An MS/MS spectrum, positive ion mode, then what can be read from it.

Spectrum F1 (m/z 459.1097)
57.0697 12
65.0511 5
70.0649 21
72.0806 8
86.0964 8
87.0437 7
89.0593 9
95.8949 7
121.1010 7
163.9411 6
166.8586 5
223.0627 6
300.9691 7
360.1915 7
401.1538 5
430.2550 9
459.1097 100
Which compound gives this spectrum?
Fragments with one fitting formula: 121.1010 C9H13+, 89.0593 C4H9O2+, 87.0437 C4H7O2+, 86.0964 C5H12N+, 72.0806 C4H10N+, 70.0649 C4H8N+, 57.0697 C4H9+. Commonly read as 89.0593 (polyethylene glycol unit), 86.0964 (leucine or isoleucine immonium), 70.0649 (proline immonium), though other structures fit. RT = 759 s

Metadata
Organism: Archangium primigenium
MS platform: Orbitrap Fusion
Method: Orbitrap Fusion
Title: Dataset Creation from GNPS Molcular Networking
Keywords: Archangium
